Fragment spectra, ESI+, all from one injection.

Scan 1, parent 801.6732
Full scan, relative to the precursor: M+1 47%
MAJOR, over 50%: 184.072 [C5H15NO4P+]
MODERATE, 15 to 50%: 801.677 [C46H94N2O6P+ (precursor)] / 799.651 / 413.273 / 346.092 / 185.074 / 136.045 / 124.999
MINOR, up to 15%: 799.539 / 769.504 / 734.148 / 662.604 / 619.524 / 483.838 / 459.889 / 329.800 / 186.080
Interpretation: A weak lead: SM 41:1;O2, C46H93N2O6P, [M+H]+. RT 12.1 min. CE 20.

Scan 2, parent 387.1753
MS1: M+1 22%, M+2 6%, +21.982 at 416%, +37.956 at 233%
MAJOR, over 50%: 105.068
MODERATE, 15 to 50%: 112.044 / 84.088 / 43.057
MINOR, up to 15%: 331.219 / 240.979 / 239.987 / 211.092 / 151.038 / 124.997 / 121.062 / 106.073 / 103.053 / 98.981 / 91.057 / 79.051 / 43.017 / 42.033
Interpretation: Ion formula C22H27O6+; adduct and structure open. A better scan would help confirm this. Much of the strong signal is not assigned to this ion. RT 12.2 min. CE 20.

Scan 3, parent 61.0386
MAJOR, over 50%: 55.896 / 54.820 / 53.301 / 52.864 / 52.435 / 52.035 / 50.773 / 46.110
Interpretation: Best ion formula, uncertain: CH5N2O+. A better scan would help confirm this. Much of the strong signal is not assigned to this ion. RT 12.2 min. CE 20.

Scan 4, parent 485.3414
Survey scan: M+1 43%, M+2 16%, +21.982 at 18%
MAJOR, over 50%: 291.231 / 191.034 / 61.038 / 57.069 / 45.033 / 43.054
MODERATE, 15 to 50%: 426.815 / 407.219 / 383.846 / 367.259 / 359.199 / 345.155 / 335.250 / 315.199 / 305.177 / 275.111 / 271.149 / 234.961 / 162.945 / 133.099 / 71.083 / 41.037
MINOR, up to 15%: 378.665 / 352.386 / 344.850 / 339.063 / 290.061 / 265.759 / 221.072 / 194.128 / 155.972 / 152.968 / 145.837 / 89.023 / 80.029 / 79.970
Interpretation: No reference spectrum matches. No confident formula. Fragments with one fitting formula: 57.069 C4H9+, 45.033 C2H5O+, 43.054 C3H7+, 41.037 C3H5+. RT 12.2 min. CE 20.

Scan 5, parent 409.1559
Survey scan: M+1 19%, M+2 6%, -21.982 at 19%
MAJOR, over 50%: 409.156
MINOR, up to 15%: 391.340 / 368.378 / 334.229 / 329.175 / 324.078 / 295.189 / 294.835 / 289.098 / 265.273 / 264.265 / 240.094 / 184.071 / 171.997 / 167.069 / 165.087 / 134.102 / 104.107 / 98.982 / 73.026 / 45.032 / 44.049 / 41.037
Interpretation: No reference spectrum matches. No confident formula. Fragments with one fitting formula: 104.107 C5H14NO+, 45.032 C2H5O+, 44.049 C2H6N+, 41.037 C3H5+. RT 12.2 min. CE 20.

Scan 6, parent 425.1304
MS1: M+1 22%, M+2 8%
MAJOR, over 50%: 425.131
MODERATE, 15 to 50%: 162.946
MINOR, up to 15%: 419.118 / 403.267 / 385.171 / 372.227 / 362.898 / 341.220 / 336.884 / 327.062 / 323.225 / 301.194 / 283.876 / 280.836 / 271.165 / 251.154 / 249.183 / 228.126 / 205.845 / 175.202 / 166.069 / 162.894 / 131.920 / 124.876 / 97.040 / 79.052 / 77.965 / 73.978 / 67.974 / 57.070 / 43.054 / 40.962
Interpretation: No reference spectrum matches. No confident formula. Fragments with one fitting formula: 97.040 C4H5N2O+, 57.070 C4H9+, 43.054 C3H7+. RT 12.2 min. CE 20.

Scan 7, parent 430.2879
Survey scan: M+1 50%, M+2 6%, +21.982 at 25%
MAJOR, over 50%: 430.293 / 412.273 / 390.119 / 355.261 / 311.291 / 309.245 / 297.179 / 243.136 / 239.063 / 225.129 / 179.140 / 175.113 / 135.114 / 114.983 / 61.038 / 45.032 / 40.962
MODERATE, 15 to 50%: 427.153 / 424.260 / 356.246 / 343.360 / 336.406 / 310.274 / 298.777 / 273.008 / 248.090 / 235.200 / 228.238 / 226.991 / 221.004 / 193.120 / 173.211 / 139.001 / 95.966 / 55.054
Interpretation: Best ion formula, uncertain: C26H40NO4+. A better scan would help confirm this. RT 12.2 min. CE 20.

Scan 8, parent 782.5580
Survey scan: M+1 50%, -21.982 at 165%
MAJOR, over 50%: 184.071
MODERATE, 15 to 50%: 782.557 [C42H82NNaO8P+ (precursor)] / 124.997
MINOR, up to 15%: 780.527 / 685.800 / 578.577 / 577.535 / 548.701 / 504.334 [C24H52NNaO6P+] / 409.158 / 403.169 / 281.219 / 185.073 / 161.126 / 146.981 [C2H5NaO4P+] / 67.053 / 60.079 [C3H10N+]
Interpretation: Best ion formula, uncertain: C42H82NNaO8P+. Class: Glycerophospholipids. RT 12.2 min. CE 20.

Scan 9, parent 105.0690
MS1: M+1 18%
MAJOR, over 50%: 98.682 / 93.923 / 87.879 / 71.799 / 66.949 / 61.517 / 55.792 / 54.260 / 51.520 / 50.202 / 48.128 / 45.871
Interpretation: Best ion formula, uncertain: C8H9+. Much of the strong signal is not assigned to this ion. RT 12.2 min. CE 20.

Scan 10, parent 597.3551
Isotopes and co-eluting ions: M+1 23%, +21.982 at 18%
MAJOR, over 50%: 180.099
MODERATE, 15 to 50%: 305.181
MINOR, up to 15%: 597.360 [C33H49N4O6+ (precursor)] / 409.157 / 384.250 / 346.175 / 334.229 / 303.165 [C12H23N4O5+] / 212.100 / 119.085 [C9H11+] / 95.084 [C7H11+]
Interpretation: Tentatively Stercobilinogen, CCC1C(=O)NC(Cc2[nH]c(Cc3[nH]c(CC4NC(=O)C(C)C4CC)c(C)c3CCC(=O)O)c(CCC(=O)O)c2C)C1C (C33H48N4O6, [M+H]+). Class: Tetrapyrroles and derivatives. A better scan would help confirm this. RT 12.2 min. CE 20.
Candidates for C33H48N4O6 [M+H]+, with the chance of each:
Stercobilinogen, CCC1C(=O)NC(Cc2[nH]c(Cc3[nH]c(CC4NC(=O)C(C)C4CC)c(C)c3CCC(=O)O)c(CCC(=O)O)c2C)C1C: 0.67
other: 0.33

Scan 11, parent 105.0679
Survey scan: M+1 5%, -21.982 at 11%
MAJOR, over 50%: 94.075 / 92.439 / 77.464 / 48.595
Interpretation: Best ion formula, uncertain: C8H9+. A better scan would help confirm this. Much of the strong signal is not assigned to this ion. RT 12.2 min. CE 20.

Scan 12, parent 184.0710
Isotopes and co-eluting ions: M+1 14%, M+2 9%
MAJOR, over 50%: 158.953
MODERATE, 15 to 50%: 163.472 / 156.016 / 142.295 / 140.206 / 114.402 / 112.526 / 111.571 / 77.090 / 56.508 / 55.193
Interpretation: Best ion formula, uncertain: C5H15NO4P+. May be an in-source fragment. Much of the strong signal is not assigned to this ion. RT 12.2 min. CE 20.

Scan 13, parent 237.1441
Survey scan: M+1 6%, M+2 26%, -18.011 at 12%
MAJOR, over 50%: 195.135 [C12H19O2+ loss of C2H2O] / 45.033 [C2H5O+ loss of C12H16O2]
MODERATE, 15 to 50%: 219.134 [C14H19O2+ loss of H2O] / 135.076 / 133.063 [C9H9O+ loss of C5H12O2] / 91.052 [C7H7+ loss of C7H14O3] / 77.037 [C6H5+ loss of C8H16O3] / 55.053 [C4H7+ loss of C10H14O3] / 43.019 [C2H3O+ loss of C12H18O2] / 42.033
MINOR, up to 15%: 237.141 / 217.112 / 193.156 [C13H21O+ loss of CO2] / 183.010 / 140.016 / 126.147 / 52.931
Interpretation: Likely formula C14H20O3 ([M+H]+, ion C14H21O3+). A better scan would help confirm this. RT 12.2 min. CE 20.

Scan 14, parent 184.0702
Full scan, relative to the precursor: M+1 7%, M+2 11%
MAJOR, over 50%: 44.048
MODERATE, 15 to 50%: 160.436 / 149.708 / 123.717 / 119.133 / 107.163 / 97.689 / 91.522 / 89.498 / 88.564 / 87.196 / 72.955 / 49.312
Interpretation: Best ion formula, uncertain: C5H15NO4P+. May be an in-source fragment. Much of the strong signal is not assigned to this ion. RT 12.3 min. CE 20.

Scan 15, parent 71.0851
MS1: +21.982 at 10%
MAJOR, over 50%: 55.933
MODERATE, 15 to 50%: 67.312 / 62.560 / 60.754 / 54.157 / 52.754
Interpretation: Best ion formula, uncertain: C5H11+. May be an in-source fragment. Much of the strong signal is not assigned to this ion. RT 12.3 min. CE 20.

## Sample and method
Organism or sample type: Homo sapiens
Instrument: Bruker TIMS tof MS
Extract: untreated raw urine
Material: urine
Sample: chromatography: Reversed phase; Bruker Intensity Solo 1.8 C18-2 (2.1 × 100 mm 1.8 μm 90 Å); factor: Metabolite peak Area; sample source: Urine
Dataset: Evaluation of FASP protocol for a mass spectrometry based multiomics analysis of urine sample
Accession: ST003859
